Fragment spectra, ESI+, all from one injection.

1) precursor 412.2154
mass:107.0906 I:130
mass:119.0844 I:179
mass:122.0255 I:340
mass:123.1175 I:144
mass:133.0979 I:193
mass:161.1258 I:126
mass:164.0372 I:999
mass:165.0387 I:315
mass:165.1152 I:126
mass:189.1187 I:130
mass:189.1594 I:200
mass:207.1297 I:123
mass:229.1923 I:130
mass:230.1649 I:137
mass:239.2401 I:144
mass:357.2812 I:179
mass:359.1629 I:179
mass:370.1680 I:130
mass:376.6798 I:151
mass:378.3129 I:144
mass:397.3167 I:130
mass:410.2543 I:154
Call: Tentative composition C21H34NO5S+. A better scan would help confirm this. Retention time: 6.7 min.
Assigned peaks: 370.1680 = C18H28NO5S+ loss of C3H6 | 164.0372 = C5H10NO3S+ | 123.1175 = C9H15+ | 122.0255 = C3H8NO2S+ | 119.0844 = C9H11+

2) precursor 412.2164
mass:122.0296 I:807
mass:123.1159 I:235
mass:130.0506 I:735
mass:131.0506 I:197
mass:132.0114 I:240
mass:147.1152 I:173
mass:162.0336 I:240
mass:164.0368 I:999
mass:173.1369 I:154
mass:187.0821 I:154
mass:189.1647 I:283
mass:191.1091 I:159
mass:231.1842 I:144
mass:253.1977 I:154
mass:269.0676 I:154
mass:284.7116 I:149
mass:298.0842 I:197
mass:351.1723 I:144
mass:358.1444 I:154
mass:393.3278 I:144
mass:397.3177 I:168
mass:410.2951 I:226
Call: Tentative composition C21H34NO5S+. A better scan would help confirm this. Retention time: 6.7 min.
Assigned peaks: 191.1091 = C9H19O2S+ | 189.1647 = C14H21+ | 173.1369 = C10H21S+ | 164.0368 = C5H10NO3S+ | 147.1152 = C11H15+ | 132.0114 = C4H6NO2S+ | 131.0506 = C9H7O+ | 130.0506 = C5H8NO3+ | 123.1159 = C9H15+

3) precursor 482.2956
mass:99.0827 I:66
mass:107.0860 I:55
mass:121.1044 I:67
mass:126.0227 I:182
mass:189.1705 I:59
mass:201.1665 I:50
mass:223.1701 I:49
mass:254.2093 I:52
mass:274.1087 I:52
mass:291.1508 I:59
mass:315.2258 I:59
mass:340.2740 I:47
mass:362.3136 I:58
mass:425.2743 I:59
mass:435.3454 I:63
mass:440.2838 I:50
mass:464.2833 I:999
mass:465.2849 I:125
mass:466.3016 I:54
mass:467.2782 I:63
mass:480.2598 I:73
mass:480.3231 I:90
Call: Neutral losses: H2O to 464.2833. Low-mass fragments fit 107.0860 C8H11+. Ranked ion formulas (unconfirmed): C26H44NO5S+ (68% of fragment height). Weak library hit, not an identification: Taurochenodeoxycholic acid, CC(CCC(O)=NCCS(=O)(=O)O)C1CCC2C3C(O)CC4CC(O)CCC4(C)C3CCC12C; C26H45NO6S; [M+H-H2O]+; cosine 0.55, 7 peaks. Retention time: 6.7 min.

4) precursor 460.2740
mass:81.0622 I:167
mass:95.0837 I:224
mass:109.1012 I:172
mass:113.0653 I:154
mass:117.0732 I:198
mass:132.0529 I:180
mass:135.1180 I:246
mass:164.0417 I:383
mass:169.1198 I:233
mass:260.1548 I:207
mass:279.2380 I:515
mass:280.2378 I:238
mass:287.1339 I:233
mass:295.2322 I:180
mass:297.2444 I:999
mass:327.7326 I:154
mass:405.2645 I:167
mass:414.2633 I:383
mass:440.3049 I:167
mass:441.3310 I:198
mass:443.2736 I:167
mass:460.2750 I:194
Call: Tentative composition C23H42NO6S+. A better scan would help confirm this. Retention time: 6.7 min.
Assigned peaks: 460.2750 = precursor | 414.2633 = C22H40NO4S+ loss of CH2O2 | 405.2645 = C21H41O5S+ loss of C2HNO | 287.1339 = C14H23O4S+ loss of C9H19NO2 | 135.1180 = C10H15+ | 117.0732 = C6H13S+ | 109.1012 = C8H13+

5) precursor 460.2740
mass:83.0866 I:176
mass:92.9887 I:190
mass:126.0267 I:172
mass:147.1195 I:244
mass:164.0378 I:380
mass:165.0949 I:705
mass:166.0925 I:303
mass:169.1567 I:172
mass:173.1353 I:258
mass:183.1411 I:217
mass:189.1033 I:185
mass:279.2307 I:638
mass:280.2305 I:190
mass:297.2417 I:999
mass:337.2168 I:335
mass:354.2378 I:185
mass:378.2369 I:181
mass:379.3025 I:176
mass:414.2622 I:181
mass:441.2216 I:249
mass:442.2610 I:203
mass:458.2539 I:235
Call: Tentative composition C23H42NO6S+. A better scan would help confirm this. Retention time: 6.8 min.
Assigned peaks: 442.2610 = C23H40NO5S+ loss of H2O | 337.2168 = C20H33O2S+ loss of C3H9NO4 | 297.2417 = C18H33O3+ loss of C5H9NO3S | 279.2307 = C18H31O2+ loss of C5H11NO4S | 173.1353 = C10H21S+ | 165.0949 = C7H17O2S+ | 164.0378 = C5H10NO3S+ | 147.1195 = C8H19S+ | 83.0866 = C6H11+

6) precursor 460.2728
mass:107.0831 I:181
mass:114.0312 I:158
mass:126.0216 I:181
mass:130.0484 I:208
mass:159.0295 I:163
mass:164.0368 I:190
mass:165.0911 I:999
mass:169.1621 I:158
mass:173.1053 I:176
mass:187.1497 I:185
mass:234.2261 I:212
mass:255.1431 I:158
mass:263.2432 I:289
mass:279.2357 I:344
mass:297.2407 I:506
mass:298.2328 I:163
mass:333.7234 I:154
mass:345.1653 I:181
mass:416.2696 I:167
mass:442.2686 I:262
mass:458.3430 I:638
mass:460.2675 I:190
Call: Tentative composition C23H42NO6S+. A better scan would help confirm this. Retention time: 6.8 min.
Assigned peaks: 460.2675 = precursor | 297.2407 = C18H33O3+ loss of C5H9NO3S | 255.1431 = C14H23O2S+ | 165.0911 = C10H13O2+ | 164.0368 = C5H10NO3S+ | 159.0295 = C6H7O5+ | 130.0484 = C5H8NO3+ | 126.0216 = C2H8NO3S+

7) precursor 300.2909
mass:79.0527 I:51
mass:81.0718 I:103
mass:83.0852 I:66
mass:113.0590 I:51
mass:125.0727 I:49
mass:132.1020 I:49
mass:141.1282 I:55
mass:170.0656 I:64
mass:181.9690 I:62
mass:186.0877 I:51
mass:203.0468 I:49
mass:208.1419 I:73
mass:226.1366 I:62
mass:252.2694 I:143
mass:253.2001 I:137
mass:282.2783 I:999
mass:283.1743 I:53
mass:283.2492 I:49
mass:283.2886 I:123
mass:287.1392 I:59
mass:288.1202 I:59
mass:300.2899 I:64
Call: C18H38NO2+; most likely C18H37NO2 as [M+H]+. No structure assigned. Retention time: 6.8 min.
Assigned peaks: 300.2899 = precursor | 282.2783 = C18H36NO+ loss of H2O | 252.2694 = C17H34N+ loss of CH4O2 | 141.1282 = C9H17O+ loss of C9H21NO | 132.1020 = C6H14NO2+ loss of C12H24 | 113.0590 = C6H9O2+ loss of C12H29N | 83.0852 = C6H11+ | 79.0527 = C6H7+

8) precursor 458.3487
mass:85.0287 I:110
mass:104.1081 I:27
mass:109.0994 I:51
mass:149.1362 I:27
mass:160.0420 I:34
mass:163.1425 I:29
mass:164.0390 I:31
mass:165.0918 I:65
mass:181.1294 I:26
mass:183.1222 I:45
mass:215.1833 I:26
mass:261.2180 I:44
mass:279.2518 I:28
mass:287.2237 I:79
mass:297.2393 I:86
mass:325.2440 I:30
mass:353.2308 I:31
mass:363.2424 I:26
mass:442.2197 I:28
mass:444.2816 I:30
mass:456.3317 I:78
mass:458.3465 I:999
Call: Tentative composition C25H48NO6+. A better scan would help confirm this. Retention time: 6.8 min.

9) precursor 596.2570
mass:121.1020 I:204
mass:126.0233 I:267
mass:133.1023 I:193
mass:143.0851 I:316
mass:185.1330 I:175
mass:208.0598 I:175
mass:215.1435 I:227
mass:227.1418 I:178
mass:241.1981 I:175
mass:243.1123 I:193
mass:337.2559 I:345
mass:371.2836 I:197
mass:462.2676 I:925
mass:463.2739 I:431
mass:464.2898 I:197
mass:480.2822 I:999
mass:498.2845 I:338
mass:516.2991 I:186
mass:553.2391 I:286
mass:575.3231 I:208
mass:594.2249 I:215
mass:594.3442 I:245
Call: Tentative composition C26H46NO10S2+. Retention time: 6.8 min.
Ranked candidates for C26H45NO10S2 [M+H]+: 3-Sulfocholyltaurine, CC(CCC(=O)NCCS(=O)(=O)O)C1CCC2C3C(O)CC4CC(OS(=O)(=O)O)CCC4(C)C3CC(O)C12C 14% | CC(CCC(=O)NCCS(=O)(=O)O)C1CCC2C3C(OS(=O)(=O)O)CC4CC(O)CCC4(C)C3CC(O)C12C 5% | CC(CCC(=O)NCCS(=O)(=O)O)C1CCC2C3C(OS(=O)(=O)O)C(O)C4CC(O)CCC4(C)C3CCC12C 4% | not listed 77%
Assigned peaks: 516.2991 = C26H46NO7S+ loss of SO3 | 498.2845 = C26H44NO6S+ loss of H2O4S | 241.1981 = C15H29S+ | 227.1418 = C16H19O+ | 215.1435 = C15H19O+ | 208.0598 = C10H10NO4+ | 185.1330 = C14H17+ | 143.0851 = C11H11+ | 133.1023 = C10H13+ | 126.0233 = C2H8NO3S+ | 121.1020 = C9H13+

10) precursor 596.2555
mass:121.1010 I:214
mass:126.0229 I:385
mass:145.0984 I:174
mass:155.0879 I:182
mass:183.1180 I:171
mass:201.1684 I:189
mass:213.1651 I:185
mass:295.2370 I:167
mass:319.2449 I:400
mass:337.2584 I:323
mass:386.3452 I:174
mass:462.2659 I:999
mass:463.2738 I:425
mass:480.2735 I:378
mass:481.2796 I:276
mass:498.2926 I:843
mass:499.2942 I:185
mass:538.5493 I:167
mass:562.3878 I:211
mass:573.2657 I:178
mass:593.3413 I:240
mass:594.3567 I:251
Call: Tentative composition C26H46NO10S2+. Retention time: 6.9 min.
Ranked candidates for C26H45NO10S2 [M+H]+: 3-Sulfocholyltaurine, CC(CCC(=O)NCCS(=O)(=O)O)C1CCC2C3C(O)CC4CC(OS(=O)(=O)O)CCC4(C)C3CC(O)C12C 10% | CC(CCC(=O)NCCS(=O)(=O)O)C1CCC2C3C(OS(=O)(=O)O)CC4CC(O)CCC4(C)C3CC(O)C12C 6% | CC(CCC(=O)NCCS(=O)(=O)O)C1CCC2C3C(OS(=O)(=O)O)C(O)C4CC(O)CCC4(C)C3CCC12C 3% | not listed 81%
Assigned peaks: 498.2926 = C26H44NO6S+ loss of H2O4S | 463.2738 = C23H43O7S+ loss of C3H3NO3S | 201.1684 = C12H25S+ | 183.1180 = C14H15+ | 155.0879 = C9H15S+ | 126.0229 = C2H8NO3S+ | 121.1010 = C9H13+

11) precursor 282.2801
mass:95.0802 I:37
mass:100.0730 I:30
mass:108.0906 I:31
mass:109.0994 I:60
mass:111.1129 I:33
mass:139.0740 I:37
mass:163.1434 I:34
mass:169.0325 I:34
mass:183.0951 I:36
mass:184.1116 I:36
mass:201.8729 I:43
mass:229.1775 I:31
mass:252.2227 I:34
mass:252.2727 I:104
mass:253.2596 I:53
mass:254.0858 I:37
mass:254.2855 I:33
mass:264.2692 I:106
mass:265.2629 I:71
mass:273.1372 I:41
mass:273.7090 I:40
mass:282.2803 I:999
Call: Tentative composition C18H36NO+. Retention time: 6.9 min.

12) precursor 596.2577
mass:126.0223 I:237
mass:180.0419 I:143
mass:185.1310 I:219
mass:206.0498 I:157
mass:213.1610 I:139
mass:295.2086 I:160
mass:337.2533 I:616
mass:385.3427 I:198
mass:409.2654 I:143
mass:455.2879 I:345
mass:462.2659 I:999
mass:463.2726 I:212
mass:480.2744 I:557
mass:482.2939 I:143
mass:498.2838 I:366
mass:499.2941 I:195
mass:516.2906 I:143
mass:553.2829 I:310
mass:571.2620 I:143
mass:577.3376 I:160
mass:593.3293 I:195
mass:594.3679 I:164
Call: Tentative composition C26H46NO10S2+. Class: Steroids and steroid derivatives. Retention time: 6.9 min.
Ranked candidates for C26H45NO10S2 [M+H]+: 3-Sulfocholyltaurine, CC(CCC(=O)NCCS(=O)(=O)O)C1CCC2C3C(O)CC4CC(OS(=O)(=O)O)CCC4(C)C3CC(O)C12C 10% | CC(CCC(=O)NCCS(=O)(=O)O)C1CCC2C3C(OS(=O)(=O)O)C(O)C4CC(O)CCC4(C)C3CCC12C 4% | not listed 86%
Assigned peaks: 499.2941 = C26H43O9+ loss of H3NOS2 | 498.2838 = C26H44NO6S+ loss of H2O4S | 482.2939 = C22H44NO10+ loss of C4H2S2 | 463.2726 = C23H43O7S+ loss of C3H3NO3S | 206.0498 = C7H12NO4S+ | 185.1310 = C14H17+ | 126.0223 = C2H8NO3S+

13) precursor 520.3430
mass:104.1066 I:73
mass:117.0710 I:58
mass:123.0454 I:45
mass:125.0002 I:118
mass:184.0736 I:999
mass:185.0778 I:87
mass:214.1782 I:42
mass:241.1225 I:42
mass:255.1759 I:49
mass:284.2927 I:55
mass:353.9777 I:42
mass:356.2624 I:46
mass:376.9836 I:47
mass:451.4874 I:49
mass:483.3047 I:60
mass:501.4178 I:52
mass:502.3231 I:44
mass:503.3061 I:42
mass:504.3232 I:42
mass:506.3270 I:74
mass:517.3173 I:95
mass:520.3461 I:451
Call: A weak lead: LPC 18:2, C26H50NO7P, [M+H]+. Retention time: 7.0 min.
Assigned peaks: 506.3270 = C25H49NO7P+ loss of CH2 | 284.2927 = C18H38NO+ | 255.1759 = C18H23O+ | 241.1225 = C16H17O2+ | 214.1782 = C12H24NO2+ | 125.0002 = C2H6O4P+ | 123.0454 = C7H7O2+ | 117.0710 = C9H9+ | 104.1066 = C5H14NO+

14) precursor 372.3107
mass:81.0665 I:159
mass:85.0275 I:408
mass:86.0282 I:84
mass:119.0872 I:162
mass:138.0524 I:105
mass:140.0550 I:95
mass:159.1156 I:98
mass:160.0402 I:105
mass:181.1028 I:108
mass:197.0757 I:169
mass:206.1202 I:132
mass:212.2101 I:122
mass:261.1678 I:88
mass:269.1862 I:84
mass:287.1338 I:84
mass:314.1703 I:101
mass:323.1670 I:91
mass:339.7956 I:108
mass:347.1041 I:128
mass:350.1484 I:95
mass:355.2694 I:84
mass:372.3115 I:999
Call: Ion formula C21H42NO4+; adduct and structure open. A better scan would help confirm this. Retention time: 7.1 min.

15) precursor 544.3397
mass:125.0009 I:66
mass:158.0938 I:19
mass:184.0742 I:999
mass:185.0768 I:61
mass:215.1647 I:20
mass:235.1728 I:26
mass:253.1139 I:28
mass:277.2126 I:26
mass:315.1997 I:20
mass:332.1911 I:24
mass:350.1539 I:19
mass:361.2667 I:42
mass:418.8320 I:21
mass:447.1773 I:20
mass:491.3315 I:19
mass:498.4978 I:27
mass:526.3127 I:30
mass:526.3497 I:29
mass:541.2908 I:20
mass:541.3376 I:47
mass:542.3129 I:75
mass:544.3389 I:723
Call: C28H51NO7P+; most likely C28H50NO7P as [M+H]+. No structure assigned. A better scan would help confirm this. Retention time: 7.1 min.
Assigned peaks: 544.3389 = precursor | 125.0009 = C2H6O4P+

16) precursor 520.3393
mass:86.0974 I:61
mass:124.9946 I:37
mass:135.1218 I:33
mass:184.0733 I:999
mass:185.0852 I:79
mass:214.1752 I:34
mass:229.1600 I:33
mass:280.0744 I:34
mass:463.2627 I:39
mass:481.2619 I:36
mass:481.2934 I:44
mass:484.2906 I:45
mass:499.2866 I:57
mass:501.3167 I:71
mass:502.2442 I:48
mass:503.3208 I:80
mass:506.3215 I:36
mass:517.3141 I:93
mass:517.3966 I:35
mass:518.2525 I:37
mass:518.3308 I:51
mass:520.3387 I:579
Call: A weak lead: LPC 18:2, C26H50NO7P, [M+H]+. Retention time: 7.1 min.
Assigned peaks: 520.3387 = precursor | 184.0733 = C5H15NO4P+ | 86.0974 = C5H12N+

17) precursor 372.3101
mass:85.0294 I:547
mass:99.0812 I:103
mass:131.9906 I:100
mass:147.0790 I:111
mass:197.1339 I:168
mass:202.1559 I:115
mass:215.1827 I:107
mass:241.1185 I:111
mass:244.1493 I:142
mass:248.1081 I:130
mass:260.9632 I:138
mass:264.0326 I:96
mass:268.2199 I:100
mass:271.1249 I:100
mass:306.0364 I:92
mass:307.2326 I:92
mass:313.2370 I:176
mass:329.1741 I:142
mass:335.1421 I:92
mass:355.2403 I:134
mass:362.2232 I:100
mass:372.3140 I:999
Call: Ion formula C21H42NO4+; adduct and structure open. A better scan would help confirm this. Retention time: 7.1 min.

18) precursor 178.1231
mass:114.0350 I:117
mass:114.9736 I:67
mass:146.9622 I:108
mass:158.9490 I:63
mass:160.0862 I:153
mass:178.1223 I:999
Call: Tentative composition C11H16NO+. Retention time: 7.1 min.

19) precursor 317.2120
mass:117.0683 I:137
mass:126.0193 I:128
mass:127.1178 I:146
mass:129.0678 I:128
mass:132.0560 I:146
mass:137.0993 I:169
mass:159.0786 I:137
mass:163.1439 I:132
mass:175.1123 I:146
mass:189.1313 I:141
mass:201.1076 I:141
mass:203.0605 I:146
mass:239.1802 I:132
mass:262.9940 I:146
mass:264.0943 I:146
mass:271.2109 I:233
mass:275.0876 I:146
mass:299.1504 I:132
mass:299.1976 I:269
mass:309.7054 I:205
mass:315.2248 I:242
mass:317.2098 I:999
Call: C20H29O3+; most likely C20H28O3 as [M+H]+. No structure assigned. Some main peaks are unassigned, so the spectrum may be mixed. Retention time: 7.1 min.

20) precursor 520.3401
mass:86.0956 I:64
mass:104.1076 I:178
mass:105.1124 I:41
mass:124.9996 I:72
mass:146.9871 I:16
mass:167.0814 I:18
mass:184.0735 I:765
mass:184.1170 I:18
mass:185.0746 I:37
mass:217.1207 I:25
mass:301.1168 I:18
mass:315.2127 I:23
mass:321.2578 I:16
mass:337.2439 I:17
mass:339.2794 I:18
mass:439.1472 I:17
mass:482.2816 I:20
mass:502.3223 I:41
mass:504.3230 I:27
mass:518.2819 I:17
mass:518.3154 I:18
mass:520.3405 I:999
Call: C26H51NO7P+; most likely C26H50NO7P as [M+H]+. No structure assigned. Class: Glycerophospholipids. Retention time: 7.2 min.
Assigned peaks: 520.3405 = precursor | 184.0735 = C5H15NO4P+ | 124.9996 = C2H6O4P+ | 104.1076 = C5H14NO+ | 86.0956 = C5H12N+

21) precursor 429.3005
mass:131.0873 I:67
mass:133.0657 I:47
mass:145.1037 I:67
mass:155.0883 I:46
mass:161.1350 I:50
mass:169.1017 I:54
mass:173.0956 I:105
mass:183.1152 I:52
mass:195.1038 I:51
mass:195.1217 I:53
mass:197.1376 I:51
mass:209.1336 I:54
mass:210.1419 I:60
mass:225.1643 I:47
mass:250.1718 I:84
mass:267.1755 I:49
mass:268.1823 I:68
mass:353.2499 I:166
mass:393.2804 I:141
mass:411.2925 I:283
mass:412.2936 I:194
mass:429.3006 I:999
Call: Ion formula C27H41O4+; adduct and structure open. A better scan would help confirm this. Retention time: 7.2 min.
Assigned peaks: 429.3006 = precursor | 411.2925 = C27H39O3+ loss of H2O | 393.2804 = C27H37O2+ loss of 2 H2O | 353.2499 = C24H33O2+ loss of C3H8O2 | 267.1755 = C19H23O+ loss of C8H18O3 | 225.1643 = C17H21+ | 209.1336 = C16H17+ | 183.1152 = C14H15+ | 173.0956 = C12H13O+ | 169.1017 = C13H13+ | 133.0657 = C9H9O+

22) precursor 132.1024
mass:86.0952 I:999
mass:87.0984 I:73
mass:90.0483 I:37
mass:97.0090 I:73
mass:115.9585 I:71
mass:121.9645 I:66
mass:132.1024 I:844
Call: [M+H]+ of C6H13NO2; a weak lead is Leucine, CC(C)CC(N)C(=O)O or something close to it. Class: Carboxylic acids and derivatives. A better scan would help confirm this. Retention time: 7.2 min.
Ranked candidates for C6H13NO2 [M+H]+: Leucine, CC(C)CC(N)C(=O)O 57% | Isoleucine, CCC(C)C(N)C(=O)O 6% | not listed 37%
Assigned peaks: 132.1024 = precursor | 86.0952 = C5H12N+ loss of CH2O2

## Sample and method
Species: Mus musculus
Instrument: maXis
Extract: ethanol-water (9:1)
Health: NASH, obesity, HCC,CD8KO, ABX
Treatment: high-fat diet
Method: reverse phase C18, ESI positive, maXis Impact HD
Strain: C57Bl/6
Genotype: Cd8a knockout
Material: feces
Antibiotics: ampicillin, vancomycin, neomycin, metronidazole
Time: 11 months
Project: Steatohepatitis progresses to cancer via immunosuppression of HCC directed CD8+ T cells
